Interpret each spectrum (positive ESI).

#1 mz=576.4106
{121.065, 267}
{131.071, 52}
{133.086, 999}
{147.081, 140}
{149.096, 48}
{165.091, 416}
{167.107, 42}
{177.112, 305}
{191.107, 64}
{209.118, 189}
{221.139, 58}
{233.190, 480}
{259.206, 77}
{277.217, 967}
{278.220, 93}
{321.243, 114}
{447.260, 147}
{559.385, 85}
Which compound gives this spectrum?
[M+NH4]+ of C30H54O9; best candidate, uncertain: Anapoe-X-114, CC(C)(C)CC(C)(C)c1ccc(OCCOCCOCCOCCOCCOCCOCCOCCO)cc1. Retention time: 5.8 min.
Chance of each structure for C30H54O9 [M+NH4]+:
- Anapoe-X-114, CC(C)(C)CC(C)(C)c1ccc(OCCOCCOCCOCCOCCOCCOCCOCCO)cc1 (61%)
- not listed (39%)
Peaks:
- 121.065 = C8H9O+
- 131.071 = C6H11O3+
- 133.086 = C6H13O3+
- 147.081 = C10H11O+
- 149.096 = C10H13O+
- 165.091 = C10H13O2+
- 167.107 = C10H15O2+
- 177.112 = C8H17O4+
- 191.107 = C12H15O2+
- 209.118 = C12H17O3+
- 221.139 = C10H21O5+
- 233.190 = C16H25O+
- 259.206 = C18H27O+
- 277.217 = C18H29O2+
- 447.260 = C22H39O9+ (C8H19N lost)
- 559.385 = C30H55O9+ (NH3 lost)

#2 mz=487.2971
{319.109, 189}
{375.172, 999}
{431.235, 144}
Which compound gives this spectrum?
[M+H]+ of C29H43O4P; best candidate, uncertain: CC(C)(C)c1cc2c(c(C(C)(C)C)c1)OP(=O)(O)Oc1c(cc(C(C)(C)C)cc1C(C)(C)C)C2. Retention time: 5.9 min.
Chance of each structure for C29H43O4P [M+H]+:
- CC(C)(C)c1cc2c(c(C(C)(C)C)c1)OP(=O)(O)Oc1c(cc(C(C)(C)C)cc1C(C)(C)C)C2 (54%)
- CC(C)(C)c1ccc2c(C(C)(C)C)c1Cc1c(C(C)(C)C)ccc(c1C(C)(C)C)OP(=O)(O)O2 (4%)
- COP1(=O)Oc2c(cc(C(C)(C)C)cc2C(C)(C)C)-c2cc(C(C)(C)C)cc(C(C)(C)C)c2O1 (4%)
- CC(C)(C)c1cc2c(c(C(C)(C)C)c1)Cc1c(cc(C(C)(C)C)cc1C(C)(C)C)OP(=O)(O)O2 (4%)
- not listed (34%)
Peaks:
- 319.109 = C17H20O4P+ (C12H24 lost)
- 375.172 = C21H28O4P+ (C8H16 lost)
- 431.235 = C25H36O4P+ (C4H8 lost)

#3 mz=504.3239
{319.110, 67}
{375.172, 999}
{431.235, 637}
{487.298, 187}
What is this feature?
Best ion formula, uncertain: C29H47NO4P+. Retention time: 5.9 min.
Chance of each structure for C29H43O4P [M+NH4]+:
- CC(C)(C)c1cc2c(c(C(C)(C)C)c1)OP(=O)(O)Oc1c(cc(C(C)(C)C)cc1C(C)(C)C)C2 (47%)
- not listed (53%)
Peaks:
- 319.110 = C17H20O4P+ (C12H27N lost)
- 375.172 = C21H28O4P+ (C8H19N lost)
- 431.235 = C25H36O4P+ (C4H11N lost)
- 487.298 = C29H44O4P+ (NH3 lost)

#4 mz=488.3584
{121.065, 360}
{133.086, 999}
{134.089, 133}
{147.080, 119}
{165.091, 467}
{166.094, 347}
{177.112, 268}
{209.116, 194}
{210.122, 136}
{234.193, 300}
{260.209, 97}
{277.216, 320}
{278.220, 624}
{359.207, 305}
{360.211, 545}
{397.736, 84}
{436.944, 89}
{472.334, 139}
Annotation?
[M+NH4]+ of C26H46O7; best candidate, uncertain: CC(C)(C)CC(C)(C)c1ccc(OCCOCCOCCOCCOCCOCCO)cc1. Retention time: 6.0 min.

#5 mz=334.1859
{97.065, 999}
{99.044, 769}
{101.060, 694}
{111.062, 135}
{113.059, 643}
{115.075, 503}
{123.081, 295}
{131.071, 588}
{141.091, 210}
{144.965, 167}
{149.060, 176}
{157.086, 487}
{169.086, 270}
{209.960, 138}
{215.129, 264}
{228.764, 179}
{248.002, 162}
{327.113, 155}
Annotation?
Ion C15H28NO7+, likely [M+NH4]+ of C15H24O7; structure open. A better scan would help confirm this. Retention time: 6.1 min.
Peaks:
- 97.065 = C6H9O+
- 99.044 = C5H7O2+
- 101.060 = C5H9O2+
- 113.059 = C6H9O2+
- 115.075 = C6H11O2+
- 123.081 = C8H11O+
- 131.071 = C6H11O3+
- 141.091 = C8H13O2+ (C7H15NO5 lost)
- 149.060 = C9H9O2+ (C6H19NO5 lost)
- 157.086 = C8H13O3+ (C7H15NO4 lost)
- 169.086 = C9H13O3+ (C6H15NO4 lost)

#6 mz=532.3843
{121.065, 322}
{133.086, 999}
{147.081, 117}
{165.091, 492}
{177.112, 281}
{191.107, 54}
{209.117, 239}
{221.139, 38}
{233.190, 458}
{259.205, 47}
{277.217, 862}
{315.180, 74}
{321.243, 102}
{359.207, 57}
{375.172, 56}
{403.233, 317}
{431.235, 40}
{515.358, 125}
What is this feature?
[M+NH4]+ of C28H50O8, probably CC(C)(C)CC(C)(C)c1ccc(OCCOCCOCCOCCOCCOCCOCCO)cc1. Retention time: 6.1 min.
Chance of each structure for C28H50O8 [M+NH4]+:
- CC(C)(C)CC(C)(C)c1ccc(OCCOCCOCCOCCOCCOCCOCCO)cc1 (73%)
- not listed (27%)
Peaks:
- 121.065 = C8H9O+
- 147.081 = C10H11O+
- 165.091 = C10H13O2+
- 191.107 = C12H15O2+
- 209.117 = C12H17O3+
- 233.190 = C16H25O+
- 259.205 = C18H27O+
- 277.217 = C18H29O2+
- 315.180 = C16H27O6+
- 359.207 = C18H31O7+ (C10H23NO lost)
- 403.233 = C20H35O8+ (C8H19N lost)
- 515.358 = C28H51O8+ (NH3 lost)

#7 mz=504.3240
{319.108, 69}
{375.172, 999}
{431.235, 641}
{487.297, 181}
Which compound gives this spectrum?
Best ion formula, uncertain: C29H47NO4P+. Retention time: 6.2 min.
Chance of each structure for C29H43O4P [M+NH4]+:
- CC(C)(C)c1cc2c(c(C(C)(C)C)c1)OP(=O)(O)Oc1c(cc(C(C)(C)C)cc1C(C)(C)C)C2 (47%)
- not listed (53%)
Peaks:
- 319.108 = C17H20O4P+ (C12H27N lost)
- 375.172 = C21H28O4P+ (C8H19N lost)
- 431.235 = C25H36O4P+ (C4H11N lost)
- 487.297 = C29H44O4P+ (NH3 lost)

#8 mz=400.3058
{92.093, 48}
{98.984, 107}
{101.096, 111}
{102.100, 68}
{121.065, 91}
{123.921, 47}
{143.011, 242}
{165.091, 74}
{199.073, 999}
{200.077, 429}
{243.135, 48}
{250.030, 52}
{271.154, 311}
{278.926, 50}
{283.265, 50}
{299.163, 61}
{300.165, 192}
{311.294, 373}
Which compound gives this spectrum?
Best ion formula, uncertain: C22H42NO5+. A better scan would help confirm this. Retention time: 6.3 min.

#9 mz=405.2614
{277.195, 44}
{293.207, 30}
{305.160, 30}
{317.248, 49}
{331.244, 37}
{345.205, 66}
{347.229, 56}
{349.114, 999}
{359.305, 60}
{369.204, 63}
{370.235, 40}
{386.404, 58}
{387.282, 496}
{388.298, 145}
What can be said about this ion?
Best ion formula, uncertain: C22H38NaO5+. Another ion of the same compound would help confirm this. Retention time: 6.3 min.

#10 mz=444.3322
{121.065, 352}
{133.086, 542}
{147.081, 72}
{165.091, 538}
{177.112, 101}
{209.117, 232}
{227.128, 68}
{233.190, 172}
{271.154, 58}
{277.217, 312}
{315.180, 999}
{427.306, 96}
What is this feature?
[M+NH4]+ of C24H42O6, probably CC(C)(C)CC(C)(C)c1ccc(OCCOCCOCCOCCOCCO)cc1. Retention time: 6.3 min.
Chance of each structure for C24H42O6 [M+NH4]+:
- CC(C)(C)CC(C)(C)c1ccc(OCCOCCOCCOCCOCCO)cc1 (71%)
- CCCCCC(C)(C)c1ccc(OCCOCCOCCOCCOCCO)cc1 (4%)
- not listed (25%)
Peaks:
- 121.065 = C8H9O+
- 147.081 = C10H11O+
- 165.091 = C10H13O2+
- 209.117 = C12H17O3+
- 227.128 = C12H19O4+
- 233.190 = C16H25O+
- 271.154 = C14H23O5+ (C10H23NO lost)
- 315.180 = C16H27O6+ (C8H19N lost)
- 427.306 = C24H43O6+ (NH3 lost)

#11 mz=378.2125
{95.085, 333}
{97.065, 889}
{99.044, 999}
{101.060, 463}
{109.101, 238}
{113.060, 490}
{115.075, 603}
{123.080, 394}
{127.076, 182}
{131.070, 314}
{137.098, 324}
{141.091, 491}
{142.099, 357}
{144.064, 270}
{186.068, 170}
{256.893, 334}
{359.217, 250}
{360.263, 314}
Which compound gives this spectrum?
Best ion formula, uncertain: C17H32NO8+. The call may need more than this one scan. Retention time: 6.3 min.
Peaks:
- 95.085 = C7H11+
- 97.065 = C6H9O+
- 99.044 = C5H7O2+
- 101.060 = C5H9O2+
- 109.101 = C8H13+
- 113.060 = C6H9O2+
- 115.075 = C6H11O2+
- 123.080 = C8H11O+
- 127.076 = C7H11O2+
- 131.070 = C6H11O3+
- 141.091 = C8H13O2+
- 186.068 = C12H10O2+•

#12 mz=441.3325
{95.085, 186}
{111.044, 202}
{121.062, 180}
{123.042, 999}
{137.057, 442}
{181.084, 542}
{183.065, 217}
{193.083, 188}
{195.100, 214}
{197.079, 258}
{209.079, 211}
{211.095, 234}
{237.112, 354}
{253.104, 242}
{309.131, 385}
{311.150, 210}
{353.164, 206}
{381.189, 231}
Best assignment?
By mass alone: 111.044 C6H7O2+, 95.085 C7H11+. No formula scored well. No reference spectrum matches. Retention time: 6.4 min.

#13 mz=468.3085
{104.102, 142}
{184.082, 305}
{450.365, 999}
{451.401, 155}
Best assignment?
Ion formula C22H47NO7P+; adduct and structure open. A better scan would help confirm this. Much of the strong signal is not assigned to this ion. Retention time: 6.4 min.

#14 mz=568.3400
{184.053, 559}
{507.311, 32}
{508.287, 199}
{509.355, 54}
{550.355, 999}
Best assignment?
Best ion formula, uncertain: C30H51NO7P+. A better scan would help confirm this. Much of the strong signal is not assigned to this ion. Retention time: 6.5 min.

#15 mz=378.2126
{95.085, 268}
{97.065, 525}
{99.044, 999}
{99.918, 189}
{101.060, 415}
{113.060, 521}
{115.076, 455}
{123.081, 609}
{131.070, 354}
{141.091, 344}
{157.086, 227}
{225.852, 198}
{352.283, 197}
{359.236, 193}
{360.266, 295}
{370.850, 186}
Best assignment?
Best ion formula, uncertain: C17H32NO8+. The call may need more than this one scan. Retention time: 6.5 min.
Peaks:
- 95.085 = C7H11+
- 97.065 = C6H9O+
- 99.044 = C5H7O2+
- 101.060 = C5H9O2+
- 113.060 = C6H9O2+
- 115.076 = C6H11O2+
- 123.081 = C8H11O+
- 131.070 = C6H11O3+
- 141.091 = C8H13O2+
- 157.086 = C8H13O3+

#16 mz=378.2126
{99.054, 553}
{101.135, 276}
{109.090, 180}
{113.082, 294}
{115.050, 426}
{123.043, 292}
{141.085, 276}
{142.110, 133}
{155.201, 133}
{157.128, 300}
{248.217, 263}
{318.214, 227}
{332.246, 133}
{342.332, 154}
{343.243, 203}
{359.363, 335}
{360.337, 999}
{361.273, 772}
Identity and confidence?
By mass alone: 115.050 C4H7N2O2+, 113.082 C4H9N4+. No formula scored well. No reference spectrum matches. Retention time: 6.5 min.

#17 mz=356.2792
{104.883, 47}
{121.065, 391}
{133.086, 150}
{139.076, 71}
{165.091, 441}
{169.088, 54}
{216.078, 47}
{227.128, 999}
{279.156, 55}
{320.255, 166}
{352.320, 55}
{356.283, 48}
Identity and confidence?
[M+NH4]+ of C20H34O4; best candidate, uncertain: CC(C)(C)CC(C)(C)c1ccc(OCCOCCOCCO)cc1. Retention time: 6.5 min.
Chance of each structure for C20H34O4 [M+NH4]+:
- CC(C)(C)CC(C)(C)c1ccc(OCCOCCOCCO)cc1 (63%)
- CCCCCC(C)(C)c1ccc(OCCOCCOCCO)cc1 (6%)
- not listed (31%)
Peaks:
- 121.065 = C8H9O+
- 139.076 = C8H11O2+
- 165.091 = C10H13O2+ (C10H25NO2 lost)
- 227.128 = C12H19O4+ (C8H19N lost)
- 356.283 = C20H38NO4+ precursor

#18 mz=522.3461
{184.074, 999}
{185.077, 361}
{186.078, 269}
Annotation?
A weak lead: LPC 18:2, C26H50NO7P, [M+H]+. What was isolated is the M+2 isotope of that ion. Retention time: 6.6 min.

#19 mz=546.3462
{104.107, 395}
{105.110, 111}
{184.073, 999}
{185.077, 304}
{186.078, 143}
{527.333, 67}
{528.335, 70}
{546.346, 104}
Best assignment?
Best ion formula, uncertain: C28H51NO7P+. What was isolated is the M+2 isotope of that ion. Retention time: 6.8 min.

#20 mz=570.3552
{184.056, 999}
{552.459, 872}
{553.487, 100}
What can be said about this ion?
Ion formula C30H53NO7P+; adduct and structure open. A better scan would help confirm this. Much of the strong signal is not assigned to this ion. Retention time: 6.8 min.

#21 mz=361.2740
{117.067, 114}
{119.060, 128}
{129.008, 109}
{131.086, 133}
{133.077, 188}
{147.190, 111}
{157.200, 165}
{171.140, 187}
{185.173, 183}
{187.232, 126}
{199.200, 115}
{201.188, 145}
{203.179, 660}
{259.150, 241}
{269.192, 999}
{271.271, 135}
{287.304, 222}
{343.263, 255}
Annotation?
Best ion formula, uncertain: C23H37O3+. Much of the strong signal is not assigned to this ion. Retention time: 6.8 min.

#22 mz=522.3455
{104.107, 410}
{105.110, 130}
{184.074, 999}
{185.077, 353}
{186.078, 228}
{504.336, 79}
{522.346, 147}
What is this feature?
A weak lead: LPC 18:2, C26H50NO7P, [M+H]+. What was isolated is the M+2 isotope of that ion. Retention time: 6.8 min.

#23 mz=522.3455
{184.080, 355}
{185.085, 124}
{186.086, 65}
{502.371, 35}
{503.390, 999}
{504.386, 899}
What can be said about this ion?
Best ion formula, uncertain: C26H51NO7P+. What was isolated is the M+2 isotope of that ion. Retention time: 6.8 min.

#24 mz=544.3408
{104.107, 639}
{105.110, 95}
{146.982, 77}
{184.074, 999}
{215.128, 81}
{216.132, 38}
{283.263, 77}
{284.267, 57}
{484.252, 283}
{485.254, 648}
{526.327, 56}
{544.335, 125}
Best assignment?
Likely the lipid LPC 20:4 (C28H50NO7P, [M+H]+). Retention time: 7.0 min.
Peaks:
- 104.107 = C5H14NO+
- 184.074 = C5H15NO4P+
- 215.128 = C11H19O4+
- 283.263 = C18H35O2+
- 526.327 = C28H49NO6P+ (H2O lost)
- 544.335 = C28H51NO7P+ precursor

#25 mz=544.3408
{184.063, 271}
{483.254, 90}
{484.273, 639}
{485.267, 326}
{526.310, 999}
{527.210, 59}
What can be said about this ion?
Ion formula C28H51NO7P+; adduct and structure open. A better scan would help confirm this. Retention time: 7.0 min.

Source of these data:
MS platform: LTQ Velos ETD
Run type: pooled QC
Method: LC-MS/MS lipidomics positive mode
Data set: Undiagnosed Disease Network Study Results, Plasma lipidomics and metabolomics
